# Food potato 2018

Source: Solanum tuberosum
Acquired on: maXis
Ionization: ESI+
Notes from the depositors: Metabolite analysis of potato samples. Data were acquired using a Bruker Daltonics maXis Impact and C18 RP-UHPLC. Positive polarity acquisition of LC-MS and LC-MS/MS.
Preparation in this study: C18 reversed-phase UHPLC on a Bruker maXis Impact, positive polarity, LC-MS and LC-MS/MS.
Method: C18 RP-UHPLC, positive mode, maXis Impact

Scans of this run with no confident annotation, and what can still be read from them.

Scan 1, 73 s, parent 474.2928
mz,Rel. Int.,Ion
129.056,178,
135.044,519,C8H7O2+
147.113,239,C6H15N2O2+
153.055,999,C8H9O3+
180.104,381,
187.144,162,C9H19N2O2+
195.011,463,
215.104,210,C12H13N3O+•
260.196,187,C12H26N3O3+
474.294,572,C21H40N5O7+ (precursor)
Result: C21H40N5O7+; most likely C21H39N5O7 as [M+H]+. No structure assigned. A better scan would help confirm this. Confidence 0.91.

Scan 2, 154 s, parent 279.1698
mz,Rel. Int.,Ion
110.071,78,
117.032,263,
120.080,82,
135.044,42,C8H7O2+ (loss of C7H16N2O)
137.060,43,C8H9O2+ (loss of C7H14N2O)
145.028,999,C9H5O2+ (loss of C6H18N2O)
146.032,55,
149.059,225,C9H9O2+ from *C=Cc1ccc(O)c(OC)c1
177.053,957,C10H9O3+ feruloyl acylium
178.059,68,
Result: [M+H]+ of C15H22N2O3, probably Feruloylcadaverine, COc1cc(C=CC(=O)NCCCCCN)ccc1O. Class: Cinnamic acids and derivatives. Confidence 0.71.
Structure candidates for C15H22N2O3 [M+H]+, most likely first: Feruloylcadaverine, COc1cc(C=CC(=O)NCCCCCN)ccc1O: 0.71; not listed: 0.29

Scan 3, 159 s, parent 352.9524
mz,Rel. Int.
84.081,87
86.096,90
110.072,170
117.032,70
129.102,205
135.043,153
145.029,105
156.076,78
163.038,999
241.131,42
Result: Small ions: 86.096 C5H12N+, 84.081 C5H10N+. No confident formula. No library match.

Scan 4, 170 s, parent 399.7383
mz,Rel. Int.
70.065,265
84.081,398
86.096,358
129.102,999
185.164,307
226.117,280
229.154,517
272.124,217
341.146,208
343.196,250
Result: Small ions: 86.096 C5H12N+, 84.081 C5H10N+, 70.065 C4H8N+. No confident formula. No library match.

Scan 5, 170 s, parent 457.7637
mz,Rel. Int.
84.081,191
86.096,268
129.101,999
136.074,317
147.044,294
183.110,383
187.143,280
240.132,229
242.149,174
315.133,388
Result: Small ions: 86.096 C5H12N+, 84.081 C5H10N+. No confident formula. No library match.

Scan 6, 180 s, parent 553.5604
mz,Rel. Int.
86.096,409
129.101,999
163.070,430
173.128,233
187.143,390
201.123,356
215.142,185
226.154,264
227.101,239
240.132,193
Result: Small ions: 86.096 C5H12N+. No confident formula. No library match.

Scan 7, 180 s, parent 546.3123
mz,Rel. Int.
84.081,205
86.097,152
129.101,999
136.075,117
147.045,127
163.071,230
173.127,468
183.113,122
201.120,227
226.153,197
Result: Small ions: 86.097 C5H12N+, 84.081 C5H10N+. No confident formula. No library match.

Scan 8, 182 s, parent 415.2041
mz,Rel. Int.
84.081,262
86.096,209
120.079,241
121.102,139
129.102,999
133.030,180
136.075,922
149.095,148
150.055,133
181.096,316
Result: Small ions: 121.102 C9H13+, 86.096 C5H12N+, 84.081 C5H10N+. No confident formula. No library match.

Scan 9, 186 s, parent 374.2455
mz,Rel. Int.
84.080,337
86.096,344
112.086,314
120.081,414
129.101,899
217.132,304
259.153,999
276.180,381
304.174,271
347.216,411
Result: Small ions: 86.096 C5H12N+, 84.080 C5H10N+. No confident formula. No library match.

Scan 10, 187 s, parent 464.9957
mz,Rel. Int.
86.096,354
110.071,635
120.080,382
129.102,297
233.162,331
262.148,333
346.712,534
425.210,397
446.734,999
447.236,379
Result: Small ions: 110.071 C5H8N3+, 86.096 C5H12N+. No confident formula. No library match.

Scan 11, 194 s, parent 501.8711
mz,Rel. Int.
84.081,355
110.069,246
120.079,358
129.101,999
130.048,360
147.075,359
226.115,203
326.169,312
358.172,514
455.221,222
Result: Small ions: 147.075 C5H11N2O3+, 84.081 C5H10N+. No confident formula. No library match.

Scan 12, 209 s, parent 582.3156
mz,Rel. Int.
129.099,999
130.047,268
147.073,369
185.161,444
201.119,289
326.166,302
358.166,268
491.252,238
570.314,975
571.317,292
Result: Mass differences fit C3H9NO2 to 491.252. No confident formula. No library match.

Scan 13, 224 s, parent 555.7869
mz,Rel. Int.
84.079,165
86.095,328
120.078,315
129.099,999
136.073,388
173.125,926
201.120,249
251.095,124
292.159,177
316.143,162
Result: No confident formula. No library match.

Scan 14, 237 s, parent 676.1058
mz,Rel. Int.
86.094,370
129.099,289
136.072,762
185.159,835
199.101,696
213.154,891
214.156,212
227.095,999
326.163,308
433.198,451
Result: No confident formula. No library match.

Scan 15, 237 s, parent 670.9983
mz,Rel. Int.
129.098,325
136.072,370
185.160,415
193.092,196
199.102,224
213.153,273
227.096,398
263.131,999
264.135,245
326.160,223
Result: No confident formula. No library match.

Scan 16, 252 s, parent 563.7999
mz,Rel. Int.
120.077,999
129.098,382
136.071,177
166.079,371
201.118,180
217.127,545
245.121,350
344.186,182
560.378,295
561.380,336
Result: No confident formula. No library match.

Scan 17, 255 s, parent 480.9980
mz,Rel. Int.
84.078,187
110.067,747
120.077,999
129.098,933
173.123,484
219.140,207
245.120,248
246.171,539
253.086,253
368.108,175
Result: No confident formula. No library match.

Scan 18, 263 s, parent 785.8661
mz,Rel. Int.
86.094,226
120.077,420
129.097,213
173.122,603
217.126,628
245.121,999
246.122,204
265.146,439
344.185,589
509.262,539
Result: No confident formula. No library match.

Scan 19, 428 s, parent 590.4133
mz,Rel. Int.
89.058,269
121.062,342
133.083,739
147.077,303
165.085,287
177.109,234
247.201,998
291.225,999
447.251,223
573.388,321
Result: Mass differences fit NH3 to 573.388. No confident formula. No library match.

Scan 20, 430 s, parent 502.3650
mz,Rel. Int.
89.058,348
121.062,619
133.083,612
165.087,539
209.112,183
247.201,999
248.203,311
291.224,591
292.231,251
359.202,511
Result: No confident formula. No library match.

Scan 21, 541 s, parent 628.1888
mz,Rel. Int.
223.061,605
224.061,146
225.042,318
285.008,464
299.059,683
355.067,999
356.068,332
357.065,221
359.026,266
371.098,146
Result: Reads as siloxane background ion. Confidence 0.95.

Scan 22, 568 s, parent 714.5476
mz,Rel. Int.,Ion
245.224,77,C18H29+
250.254,85,
262.251,999,C18H32N+
263.252,175,
280.261,124,
516.475,260,C34H62NO2+ (loss of C6H14O7)
517.475,99,C38H61+ (loss of C2H15NO9)
534.487,167,C34H64NO3+ (loss of C6H12O6)
535.489,67,
696.533,68,
Result: A weak lead: HexCer 34:2;O3, C40H75NO9, [M+H]+. A better scan would help confirm this. Confidence 0.91.
